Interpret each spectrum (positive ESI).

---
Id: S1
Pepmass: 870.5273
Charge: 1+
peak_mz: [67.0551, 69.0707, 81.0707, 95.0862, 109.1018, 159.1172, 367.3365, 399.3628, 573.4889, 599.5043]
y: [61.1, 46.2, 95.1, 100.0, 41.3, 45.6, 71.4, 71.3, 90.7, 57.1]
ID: Ion formula probably C47H78NNaO10P+. Another ion of the same compound would help confirm this. RT = 949 s.
Annotated peaks: 67.0551 = C5H7+ | 69.0707 = C5H9+ | 81.0707 = C6H9+ | 95.0862 = C7H11+ | 109.1018 = C8H13+ | 159.1172 = C12H15+

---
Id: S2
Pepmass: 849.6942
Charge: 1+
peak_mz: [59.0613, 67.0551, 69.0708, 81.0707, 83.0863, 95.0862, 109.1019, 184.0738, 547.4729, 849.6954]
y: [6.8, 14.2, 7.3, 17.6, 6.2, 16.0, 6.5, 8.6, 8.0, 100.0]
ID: Fragments with one fitting formula: 109.1019 C8H13+, 95.0862 C7H11+, 83.0863 C6H11+, 81.0707 C6H9+, 69.0708 C5H9+, 67.0551 C5H7+, 59.0613 C2H7N2+. No confident formula. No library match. RT = 949 s

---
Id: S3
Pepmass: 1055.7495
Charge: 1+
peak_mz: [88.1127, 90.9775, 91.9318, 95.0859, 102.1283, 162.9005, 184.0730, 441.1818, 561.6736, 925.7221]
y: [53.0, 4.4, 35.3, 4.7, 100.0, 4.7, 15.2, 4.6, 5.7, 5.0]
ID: Fragments with one fitting formula: 102.1283 C6H16N+, 88.1127 C5H14N+. No confident formula. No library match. RT = 950 s

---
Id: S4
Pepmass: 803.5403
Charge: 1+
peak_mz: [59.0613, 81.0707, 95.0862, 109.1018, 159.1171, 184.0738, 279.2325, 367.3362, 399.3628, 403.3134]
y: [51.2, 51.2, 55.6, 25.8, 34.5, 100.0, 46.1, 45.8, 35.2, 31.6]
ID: Ion formula probably C46H77NO8P+. What was isolated is the M+1 isotope of that ion. RT = 950 s

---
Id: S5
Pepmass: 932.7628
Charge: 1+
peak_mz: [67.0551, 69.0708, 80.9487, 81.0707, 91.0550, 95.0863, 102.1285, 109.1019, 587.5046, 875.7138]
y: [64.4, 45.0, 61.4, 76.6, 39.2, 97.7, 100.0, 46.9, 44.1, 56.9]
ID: The ion is C60H102NO6+. This scan alone may not settle the call. RT = 951 s.
Annotated peaks: 67.0551 = C5H7+ | 69.0708 = C5H9+ | 81.0707 = C6H9+ | 91.0550 = C7H7+ | 95.0863 = C7H11+ | 109.1019 = C8H13+ | 587.5046 = C38H67O4+ | 875.7138 = C57H95O6+ loss of C3H7N

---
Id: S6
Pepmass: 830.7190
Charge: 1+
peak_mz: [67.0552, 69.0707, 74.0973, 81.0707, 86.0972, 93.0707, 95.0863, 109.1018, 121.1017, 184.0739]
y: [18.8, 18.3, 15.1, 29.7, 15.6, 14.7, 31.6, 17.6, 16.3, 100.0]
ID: Fragments with one fitting formula: 121.1017 C9H13+, 109.1018 C8H13+, 95.0863 C7H11+, 93.0707 C7H9+, 86.0972 C5H12N+, 81.0707 C6H9+, 74.0973 C4H12N+, 69.0707 C5H9+, 67.0552 C5H7+. No confident formula. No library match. RT = 951 s

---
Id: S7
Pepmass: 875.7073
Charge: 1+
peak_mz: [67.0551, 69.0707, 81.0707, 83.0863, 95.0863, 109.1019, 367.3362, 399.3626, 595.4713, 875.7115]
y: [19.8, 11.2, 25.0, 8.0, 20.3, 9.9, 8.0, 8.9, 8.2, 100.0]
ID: Ion C55H96NaO6+, likely [M+Na]+ of C55H96O6; structure open. Likely class: Glycerolipids. This scan alone may not settle the call. RT = 952 s.
Annotated peaks: 67.0551 = C5H7+ | 69.0707 = C5H9+ | 81.0707 = C6H9+ | 83.0863 = C6H11+ | 95.0863 = C7H11+ | 109.1019 = C8H13+ | 875.7115 = precursor

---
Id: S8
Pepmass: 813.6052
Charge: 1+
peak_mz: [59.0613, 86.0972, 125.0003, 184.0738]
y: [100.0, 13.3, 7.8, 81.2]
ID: Fragments with one fitting formula: 86.0972 C5H12N+, 59.0613 C2H7N2+. No confident formula. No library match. RT = 952 s

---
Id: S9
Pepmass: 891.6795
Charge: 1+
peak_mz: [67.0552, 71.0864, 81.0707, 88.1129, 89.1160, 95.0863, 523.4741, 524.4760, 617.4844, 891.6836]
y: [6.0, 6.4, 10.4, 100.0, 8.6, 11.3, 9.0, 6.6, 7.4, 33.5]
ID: Fragments with one fitting formula: 95.0863 C7H11+, 88.1129 C5H14N+, 81.0707 C6H9+, 71.0864 C5H11+, 67.0552 C5H7+. No confident formula. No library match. RT = 953 s

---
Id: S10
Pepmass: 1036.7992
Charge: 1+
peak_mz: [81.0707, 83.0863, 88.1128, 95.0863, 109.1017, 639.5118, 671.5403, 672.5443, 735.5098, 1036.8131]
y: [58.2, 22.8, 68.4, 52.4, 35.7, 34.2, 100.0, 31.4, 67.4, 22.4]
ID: Fragments with one fitting formula: 109.1017 C8H13+, 95.0863 C7H11+, 88.1128 C5H14N+, 83.0863 C6H11+, 81.0707 C6H9+. No confident formula. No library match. RT = 953 s

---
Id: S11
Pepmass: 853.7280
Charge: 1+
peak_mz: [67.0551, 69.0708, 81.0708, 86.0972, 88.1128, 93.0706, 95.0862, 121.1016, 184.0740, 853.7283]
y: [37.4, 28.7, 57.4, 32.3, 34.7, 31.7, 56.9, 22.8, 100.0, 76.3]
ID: Fragments with one fitting formula: 121.1016 C9H13+, 95.0862 C7H11+, 93.0706 C7H9+, 88.1128 C5H14N+, 86.0972 C5H12N+, 81.0708 C6H9+, 69.0708 C5H9+, 67.0551 C5H7+. No confident formula. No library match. RT = 954 s

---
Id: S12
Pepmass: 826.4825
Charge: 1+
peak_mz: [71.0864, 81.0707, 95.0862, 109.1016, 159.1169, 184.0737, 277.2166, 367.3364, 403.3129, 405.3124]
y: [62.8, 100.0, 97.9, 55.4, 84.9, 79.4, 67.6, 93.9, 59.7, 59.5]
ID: Fragments with one fitting formula: 109.1016 C8H13+, 95.0862 C7H11+, 81.0707 C6H9+, 71.0864 C5H11+. No confident formula. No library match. RT = 954 s

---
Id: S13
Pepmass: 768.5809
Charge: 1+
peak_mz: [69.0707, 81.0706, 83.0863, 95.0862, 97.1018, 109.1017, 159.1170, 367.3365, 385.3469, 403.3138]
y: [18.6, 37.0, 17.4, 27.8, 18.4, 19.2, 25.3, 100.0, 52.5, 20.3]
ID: Fragments with one fitting formula: 109.1017 C8H13+, 97.1018 C7H13+, 95.0862 C7H11+, 83.0863 C6H11+, 81.0706 C6H9+, 69.0707 C5H9+. No confident formula. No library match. RT = 954 s

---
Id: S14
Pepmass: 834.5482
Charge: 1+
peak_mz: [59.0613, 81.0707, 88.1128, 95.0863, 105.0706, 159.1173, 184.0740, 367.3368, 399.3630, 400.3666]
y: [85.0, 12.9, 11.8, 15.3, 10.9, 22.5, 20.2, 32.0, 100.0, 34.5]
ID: Fragments with one fitting formula: 159.1173 C12H15+, 105.0706 C8H9+, 95.0863 C7H11+, 88.1128 C5H14N+, 81.0707 C6H9+, 59.0613 C2H7N2+. No confident formula. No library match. RT = 955 s

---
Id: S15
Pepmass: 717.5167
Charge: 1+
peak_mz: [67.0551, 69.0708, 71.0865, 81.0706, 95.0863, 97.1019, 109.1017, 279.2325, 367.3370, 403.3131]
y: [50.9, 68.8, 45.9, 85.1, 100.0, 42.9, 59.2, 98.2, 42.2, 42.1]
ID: Fragments with one fitting formula: 109.1017 C8H13+, 97.1019 C7H13+, 95.0863 C7H11+, 81.0706 C6H9+, 71.0865 C5H11+, 69.0708 C5H9+, 67.0551 C5H7+. No confident formula. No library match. RT = 955 s

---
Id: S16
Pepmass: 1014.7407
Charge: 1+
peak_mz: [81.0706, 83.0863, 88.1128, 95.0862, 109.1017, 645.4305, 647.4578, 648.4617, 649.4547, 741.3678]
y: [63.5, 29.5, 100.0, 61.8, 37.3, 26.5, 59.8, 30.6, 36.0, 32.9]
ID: Fragments with one fitting formula: 109.1017 C8H13+, 95.0862 C7H11+, 88.1128 C5H14N+, 83.0863 C6H11+, 81.0706 C6H9+. No confident formula. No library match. RT = 955 s

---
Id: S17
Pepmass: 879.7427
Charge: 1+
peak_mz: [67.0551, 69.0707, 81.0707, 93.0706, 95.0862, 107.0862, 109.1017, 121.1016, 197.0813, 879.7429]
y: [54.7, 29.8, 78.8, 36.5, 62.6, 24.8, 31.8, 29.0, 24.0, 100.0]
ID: Ion C55H100NaO6+, likely [M+Na]+ of C55H100O6; structure open. Likely class: Glycerolipids. RT = 956 s.
Annotated peaks: 67.0551 = C5H7+ | 69.0707 = C5H9+ | 81.0707 = C6H9+ | 93.0706 = C7H9+ | 95.0862 = C7H11+ | 107.0862 = C8H11+ | 109.1017 = C8H13+ | 121.1016 = C9H13+ | 197.0813 = C10H13O4+ | 879.7429 = precursor

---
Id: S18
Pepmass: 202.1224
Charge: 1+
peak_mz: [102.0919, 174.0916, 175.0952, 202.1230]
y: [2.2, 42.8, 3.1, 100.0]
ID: [M+H]+ of C13H15NO; best candidate, uncertain: 6-ethoxy-2,4-dimethylquinoline, CCOc1ccc2nc(C)cc(C)c2c1. RT = 956 s.
Annotated peaks: 102.0919 = C5H12NO+ loss of C8H4 | 174.0916 = C11H12NO+ loss of C2H4 | 202.1230 = precursor
Candidates for C13H15NO [M+H]+, with the chance of each: 6-ethoxy-2,4-dimethylquinoline, CCOc1ccc2nc(C)cc(C)c2c1 (0.66) | other (0.34)

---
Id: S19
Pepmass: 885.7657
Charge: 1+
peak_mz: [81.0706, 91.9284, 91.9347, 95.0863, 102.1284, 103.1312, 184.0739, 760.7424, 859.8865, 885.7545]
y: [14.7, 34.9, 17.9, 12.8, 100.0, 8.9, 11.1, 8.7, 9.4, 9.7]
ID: Ion formula probably C55H101N2O6+. Another ion of the same compound would help confirm this. RT = 958 s.
Annotated peaks: 81.0706 = C6H9+ | 95.0863 = C7H11+ | 102.1284 = C6H16N+ | 760.7424 = C53H94NO+ loss of C2H7NO5

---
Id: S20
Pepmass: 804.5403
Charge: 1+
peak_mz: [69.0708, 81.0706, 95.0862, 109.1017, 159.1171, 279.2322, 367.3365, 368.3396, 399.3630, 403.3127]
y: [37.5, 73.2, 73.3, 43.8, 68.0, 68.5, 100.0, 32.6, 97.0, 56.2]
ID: Fragments with one fitting formula: 109.1017 C8H13+, 95.0862 C7H11+, 81.0706 C6H9+, 69.0708 C5H9+. No confident formula. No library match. RT = 959 s

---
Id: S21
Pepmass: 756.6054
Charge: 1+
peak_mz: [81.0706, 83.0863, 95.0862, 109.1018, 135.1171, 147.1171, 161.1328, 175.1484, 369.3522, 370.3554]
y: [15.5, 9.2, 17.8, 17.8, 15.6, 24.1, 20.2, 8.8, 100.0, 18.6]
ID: Fragments with one fitting formula: 135.1171 C10H15+, 109.1018 C8H13+, 95.0862 C7H11+, 83.0863 C6H11+, 81.0706 C6H9+. No confident formula. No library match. RT = 960 s

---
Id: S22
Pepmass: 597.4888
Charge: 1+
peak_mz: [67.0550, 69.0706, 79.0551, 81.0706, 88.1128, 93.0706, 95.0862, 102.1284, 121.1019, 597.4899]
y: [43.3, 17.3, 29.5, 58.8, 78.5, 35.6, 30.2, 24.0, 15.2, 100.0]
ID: Fragments with one fitting formula: 121.1019 C9H13+, 102.1284 C6H16N+, 95.0862 C7H11+, 93.0706 C7H9+, 88.1128 C5H14N+, 81.0706 C6H9+, 79.0551 C6H7+, 69.0706 C5H9+, 67.0550 C5H7+. No confident formula. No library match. RT = 960 s

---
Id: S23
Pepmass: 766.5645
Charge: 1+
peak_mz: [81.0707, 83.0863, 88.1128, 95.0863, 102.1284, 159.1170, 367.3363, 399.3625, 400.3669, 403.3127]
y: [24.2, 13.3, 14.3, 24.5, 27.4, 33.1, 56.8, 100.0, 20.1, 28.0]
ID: Fragments with one fitting formula: 102.1284 C6H16N+, 95.0863 C7H11+, 88.1128 C5H14N+, 83.0863 C6H11+, 81.0707 C6H9+. No confident formula. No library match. RT = 961 s

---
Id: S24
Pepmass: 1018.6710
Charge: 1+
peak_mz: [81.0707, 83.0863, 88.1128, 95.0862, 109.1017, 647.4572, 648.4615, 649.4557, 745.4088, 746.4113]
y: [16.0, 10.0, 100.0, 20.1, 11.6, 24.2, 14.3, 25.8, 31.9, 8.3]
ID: Fragments with one fitting formula: 109.1017 C8H13+, 95.0862 C7H11+, 88.1128 C5H14N+, 83.0863 C6H11+, 81.0707 C6H9+. No confident formula. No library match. RT = 963 s

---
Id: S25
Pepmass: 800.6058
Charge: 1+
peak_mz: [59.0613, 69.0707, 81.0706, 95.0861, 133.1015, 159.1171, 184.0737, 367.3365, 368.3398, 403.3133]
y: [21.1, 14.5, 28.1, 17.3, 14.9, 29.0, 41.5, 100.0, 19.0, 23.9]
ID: Fragments with one fitting formula: 133.1015 C10H13+, 95.0861 C7H11+, 81.0706 C6H9+, 69.0707 C5H9+, 59.0613 C2H7N2+. No confident formula. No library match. RT = 964 s

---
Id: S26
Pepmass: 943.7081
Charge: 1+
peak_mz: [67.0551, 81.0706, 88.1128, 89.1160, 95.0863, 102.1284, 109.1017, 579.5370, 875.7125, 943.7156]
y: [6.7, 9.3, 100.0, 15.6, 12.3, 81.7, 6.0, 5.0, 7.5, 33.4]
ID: Ion formula probably C59H100KO6+. Another ion of the same compound would help confirm this. Some main peaks are unassigned, so the spectrum may be mixed. RT = 964 s

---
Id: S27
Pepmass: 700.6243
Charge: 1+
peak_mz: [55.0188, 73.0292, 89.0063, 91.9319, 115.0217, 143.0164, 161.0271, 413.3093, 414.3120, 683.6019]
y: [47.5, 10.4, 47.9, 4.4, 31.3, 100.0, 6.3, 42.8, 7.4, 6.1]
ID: Ion formula probably C42H86NO4S+. RT = 964 s.
Annotated peaks: 55.0188 = C3H3O+ | 73.0292 = C3H5O2+ | 89.0063 = C3H5OS+ | 115.0217 = C5H7OS+ | 143.0164 = C6H7O2S+ | 161.0271 = C6H9O3S+ | 683.6019 = C42H83O4S+ loss of NH3
Candidates for C42H82O4S [M+NH4]+, with the chance of each: CC(C)CCCCCCCCCCCCCCCOC(=O)CCSCCC(=O)OCCCCCCCCCCCCCCCC(C)C (0.20) | octadecyl 3-(3-octadecoxy-3-oxopropyl)sulfanylpropanoate, CCCCCCCCCCCCCCCCCCOC(=O)CCSCCC(=O)OCCCCCCCCCCCCCCCCCC (0.11) | CCCCCCCCC(CCCCCCCC)COC(=O)CCSCCC(=O)OCC(CCCCCCCC)CCCCCCCC (0.07) | other (0.62)

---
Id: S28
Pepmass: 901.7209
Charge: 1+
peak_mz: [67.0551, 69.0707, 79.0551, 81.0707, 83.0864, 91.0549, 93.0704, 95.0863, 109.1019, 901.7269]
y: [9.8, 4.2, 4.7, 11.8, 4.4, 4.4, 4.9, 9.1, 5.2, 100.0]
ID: Ion formula probably C57H98NaO6+. RT = 965 s.
Annotated peaks: 67.0551 = C5H7+ | 69.0707 = C5H9+ | 79.0551 = C6H7+ | 81.0707 = C6H9+ | 83.0864 = C6H11+ | 91.0549 = C7H7+ | 93.0704 = C7H9+ | 95.0863 = C7H11+ | 109.1019 = C8H13+ | 901.7269 = precursor

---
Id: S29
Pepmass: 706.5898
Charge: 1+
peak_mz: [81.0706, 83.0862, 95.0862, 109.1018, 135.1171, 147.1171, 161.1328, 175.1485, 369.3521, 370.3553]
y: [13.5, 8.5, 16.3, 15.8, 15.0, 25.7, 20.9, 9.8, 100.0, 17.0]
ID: Fragments with one fitting formula: 135.1171 C10H15+, 109.1018 C8H13+, 95.0862 C7H11+, 83.0862 C6H11+, 81.0706 C6H9+. No confident formula. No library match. RT = 965 s

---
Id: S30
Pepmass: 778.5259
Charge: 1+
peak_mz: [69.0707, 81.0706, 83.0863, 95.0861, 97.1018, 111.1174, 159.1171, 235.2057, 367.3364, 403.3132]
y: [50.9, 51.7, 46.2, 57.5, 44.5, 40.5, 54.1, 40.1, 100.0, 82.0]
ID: Fragments with one fitting formula: 111.1174 C8H15+, 97.1018 C7H13+, 95.0861 C7H11+, 83.0863 C6H11+, 81.0706 C6H9+, 69.0707 C5H9+. No confident formula. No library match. RT = 965 s

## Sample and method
Organism: Homo sapiens
Mass spectrometer: Q-Exactive
Preparation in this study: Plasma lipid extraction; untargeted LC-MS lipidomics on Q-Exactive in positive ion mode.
Clinical group: normal control
Material: plasma
Method: positive mode LC-MS, Q-Exactive
Project: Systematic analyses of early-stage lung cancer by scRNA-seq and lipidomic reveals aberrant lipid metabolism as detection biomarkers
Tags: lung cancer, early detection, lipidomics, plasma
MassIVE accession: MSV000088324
